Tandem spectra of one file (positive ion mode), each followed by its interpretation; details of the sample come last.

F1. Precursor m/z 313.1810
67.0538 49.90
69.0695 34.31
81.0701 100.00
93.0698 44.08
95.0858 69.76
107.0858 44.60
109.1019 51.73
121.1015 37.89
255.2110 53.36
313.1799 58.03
Fragments with one fitting formula: 121.1015 C9H13+, 109.1019 C8H13+, 107.0858 C8H11+, 95.0858 C7H11+, 93.0698 C7H9+, 81.0701 C6H9+, 69.0695 C5H9+, 67.0538 C5H7+. Retention 1098 s.

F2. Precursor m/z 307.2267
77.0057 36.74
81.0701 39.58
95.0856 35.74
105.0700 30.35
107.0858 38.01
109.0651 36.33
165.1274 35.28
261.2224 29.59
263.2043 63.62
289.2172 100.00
C19H31O3+; most likely C19H30O3 as [M+H]+. No structure assigned. (p = 0.82). Retention 1082 s.
Fragment ions: 289.2172 = C19H29O2+ (H2O lost); 261.2224 = C18H29O+ (CH2O2 lost); 165.1274 = C11H17O+; 109.0651 = C7H9O+; 107.0858 = C8H11+; 105.0700 = C8H9+; 95.0856 = C7H11+; 81.0701 = C6H9+

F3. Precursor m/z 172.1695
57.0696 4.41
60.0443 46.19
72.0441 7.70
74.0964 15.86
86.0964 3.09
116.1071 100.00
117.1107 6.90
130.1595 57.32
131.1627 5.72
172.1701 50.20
[M+H]+ of C10H21NO, probably N,N-Dibutylacetamide, CCCCN(CCCC)C(C)=O. (p = 0.70). Retention 1072 s.
Ranked candidates for C10H21NO [M+H]+: N,N-Dibutylacetamide, CCCCN(CCCC)C(C)=O (0.70); none of these (0.30)
Fragment ions: 172.1701 = C10H22NO+ (precursor); 130.1595 = C8H20N+ (C2H2O lost); 116.1071 = C6H14NO+ (C4H8 lost); 74.0964 = C4H12N+ (C6H10O lost); 72.0441 = C3H6NO+; 60.0443 = C2H6NO+; 57.0696 = C4H9+

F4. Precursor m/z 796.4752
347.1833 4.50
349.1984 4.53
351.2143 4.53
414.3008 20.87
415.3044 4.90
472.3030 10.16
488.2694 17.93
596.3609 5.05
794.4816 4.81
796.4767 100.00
Not annotated. Retention 1074 s.

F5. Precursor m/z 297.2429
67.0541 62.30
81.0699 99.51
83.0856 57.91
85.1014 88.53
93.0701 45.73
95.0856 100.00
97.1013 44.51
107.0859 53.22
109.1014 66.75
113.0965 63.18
A weak lead: FA 18:1;O2, C18H34O4, [M+H-H2O]+. (p = 0.53). Retention 1093 s.
Fragment ions: 113.0965 = C7H13O+; 109.1014 = C8H13+; 107.0859 = C8H11+; 97.1013 = C7H13+; 95.0856 = C7H11+; 93.0701 = C7H9+; 85.1014 = C6H13+; 83.0856 = C6H11+; 81.0699 = C6H9+; 67.0541 = C5H7+

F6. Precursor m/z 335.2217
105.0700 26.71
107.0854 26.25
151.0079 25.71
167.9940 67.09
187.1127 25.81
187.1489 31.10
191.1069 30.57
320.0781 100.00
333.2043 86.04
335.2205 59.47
The ion is C20H31O4+. (p = 0.94). Retention 1100 s.
Fragment ions: 335.2205 = C20H31O4+ (precursor); 191.1069 = C12H15O2+; 187.1489 = C14H19+; 187.1127 = C13H15O+; 107.0854 = C8H11+; 105.0700 = C8H9+

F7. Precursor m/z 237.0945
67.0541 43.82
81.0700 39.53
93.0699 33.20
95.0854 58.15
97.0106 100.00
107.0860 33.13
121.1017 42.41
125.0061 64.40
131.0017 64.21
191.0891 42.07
Best ion formula, uncertain: C13H17O2S+. (p = 0.66). Retention 1099 s.
Fragment ions: 191.0891 = C12H15S+ (CH2O2 lost); 125.0061 = C6H5OS+; 121.1017 = C9H13+; 107.0860 = C8H11+; 97.0106 = C5H5S+; 95.0854 = C7H11+; 93.0699 = C7H9+; 81.0700 = C6H9+; 67.0541 = C5H7+

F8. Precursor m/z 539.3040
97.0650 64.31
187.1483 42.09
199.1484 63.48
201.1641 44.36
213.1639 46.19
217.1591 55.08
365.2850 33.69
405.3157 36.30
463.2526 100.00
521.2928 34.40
Best ion formula, uncertain: C29H47O7S+. (p = 0.85). Retention 1094 s.
Fragment ions: 521.2928 = C29H45O6S+ (H2O lost); 463.2526 = C26H39O5S+ (C3H8O2 lost); 365.2850 = C26H37O+; 217.1591 = C15H21O+; 213.1639 = C16H21+; 201.1641 = C15H21+; 199.1484 = C15H19+; 187.1483 = C14H19+; 97.0650 = C6H9O+

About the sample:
Instrument: maXis
Preparation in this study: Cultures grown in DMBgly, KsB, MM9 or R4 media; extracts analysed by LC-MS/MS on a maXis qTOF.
Sample: medium: KsB; run type: medium control
Study: Dataset Creation from GNPS Molcular Networking - Pseudomonas, streptomycetes, and Nocardia spp.
